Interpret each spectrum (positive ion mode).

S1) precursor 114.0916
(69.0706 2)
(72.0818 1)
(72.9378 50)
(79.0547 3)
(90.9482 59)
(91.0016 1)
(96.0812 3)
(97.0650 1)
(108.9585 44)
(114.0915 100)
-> Best ion formula, uncertain: C6H12NO+. Some main peaks are unassigned, so the spectrum may be mixed. RT 19.4 min.

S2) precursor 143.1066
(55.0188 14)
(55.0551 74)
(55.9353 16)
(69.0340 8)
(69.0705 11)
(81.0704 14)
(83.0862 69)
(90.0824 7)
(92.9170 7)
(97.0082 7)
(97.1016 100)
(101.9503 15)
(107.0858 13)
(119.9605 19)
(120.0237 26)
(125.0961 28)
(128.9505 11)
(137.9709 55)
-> Tentatively gamma-Octanolactone, CCCCC1CCC(=O)O1 (C8H14O2, [M+H]+). Likely class: Lactones. Confidence 0.51. RT 19.4 min.
Chance of each structure for C8H14O2 [M+H]+: 0.51 gamma-Octanolactone, CCCCC1CCC(=O)O1; 0.17 CCCC1CCCC(=O)O1; 0.32 not listed
Peaks: 55.0188 C3H3O+ loss of C5H12O; 55.0551 C4H7+ loss of C4H8O2; 69.0340 C4H5O+ loss of C4H10O; 69.0705 C5H9+ loss of C3H6O2; 81.0704 C6H9+ loss of C2H6O2; 83.0862 C6H11+ loss of C2H4O2; 97.1016 C7H13+ loss of CH2O2; 107.0858 C8H11+ loss of 2 H2O; 125.0961 C8H13O+ loss of H2O

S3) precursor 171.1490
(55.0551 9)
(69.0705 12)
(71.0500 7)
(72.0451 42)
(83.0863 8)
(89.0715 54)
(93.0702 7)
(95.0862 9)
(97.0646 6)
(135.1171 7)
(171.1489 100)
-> Tentatively 3-Cyclohexyl-1,1-dimethylurea, CN(C)C(=O)NC1CCCCC1 (C9H18N2O, [M+H]+). Confidence 0.60. RT 19.5 min.
Chance of each structure for C9H18N2O [M+H]+: 0.60 3-Cyclohexyl-1,1-dimethylurea, CN(C)C(=O)NC1CCCCC1; 0.40 not listed
Peaks: 55.0551 C4H7+; 69.0705 C5H9+; 71.0500 C4H7O+; 72.0451 C3H6NO+ loss of C6H13N; 83.0863 C6H11+ loss of C3H8N2O; 89.0715 C3H9N2O+ loss of C6H10; 93.0702 C7H9+ loss of C2H10N2O; 95.0862 C7H11+ loss of C2H8N2O; 97.0646 C6H9O+ loss of C3H10N2; 171.1489 precursor

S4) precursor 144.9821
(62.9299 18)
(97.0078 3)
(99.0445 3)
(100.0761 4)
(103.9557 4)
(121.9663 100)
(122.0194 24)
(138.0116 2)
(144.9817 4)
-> Reads as inorganic or metal-containing ion. Confidence 0.80. RT 19.6 min.

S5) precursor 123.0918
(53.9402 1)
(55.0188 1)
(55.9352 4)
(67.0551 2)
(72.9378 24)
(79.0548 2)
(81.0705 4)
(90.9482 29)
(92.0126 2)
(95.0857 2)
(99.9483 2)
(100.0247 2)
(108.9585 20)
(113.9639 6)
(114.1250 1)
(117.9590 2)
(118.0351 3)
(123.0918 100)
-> Best ion formula, uncertain: C7H11N2+. The call may need more than this one scan. RT 19.6 min.

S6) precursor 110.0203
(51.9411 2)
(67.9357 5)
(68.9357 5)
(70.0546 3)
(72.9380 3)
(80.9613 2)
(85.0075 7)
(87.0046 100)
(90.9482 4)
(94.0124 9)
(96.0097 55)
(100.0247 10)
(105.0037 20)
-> Likely magnesium adduct ion: MgC2H4N3O+. Confidence 0.92. RT 19.6 min.

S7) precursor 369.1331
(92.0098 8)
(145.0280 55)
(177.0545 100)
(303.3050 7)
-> Best ion formula, uncertain: C21H21O6+. Likely class: Cinnamic acids and derivatives. Confidence 0.68. RT 19.6 min.
Peaks: 145.0280 C9H5O2+; 177.0545 C10H9O3+

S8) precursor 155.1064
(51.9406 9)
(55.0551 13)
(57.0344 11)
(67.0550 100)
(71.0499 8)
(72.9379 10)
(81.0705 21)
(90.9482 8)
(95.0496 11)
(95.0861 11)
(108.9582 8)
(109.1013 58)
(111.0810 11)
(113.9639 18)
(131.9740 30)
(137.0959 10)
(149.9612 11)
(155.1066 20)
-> Ion C9H15O2+, likely [M+H]+ of C9H14O2; structure open. Confidence 0.89. RT 19.7 min.
Peaks: 55.0551 C4H7+; 57.0344 C3H5O+ loss of C6H10O; 67.0550 C5H7+ loss of C4H8O2; 71.0499 C4H7O+ loss of C5H8O; 81.0705 C6H9+ loss of C3H6O2; 95.0496 C6H7O+ loss of C3H8O; 95.0861 C7H11+ loss of C2H4O2; 109.1013 C8H13+ loss of CH2O2; 111.0810 C7H11O+ loss of C2H4O; 137.0959 C9H13O+ loss of H2O; 155.1066 precursor

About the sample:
Acquired on: Q Exactive
Study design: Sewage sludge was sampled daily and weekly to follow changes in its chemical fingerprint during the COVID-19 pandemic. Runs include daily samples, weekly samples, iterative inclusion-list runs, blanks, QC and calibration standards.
Method: iterative inclusion list acquisition
Material: sewage sludge
Dataset: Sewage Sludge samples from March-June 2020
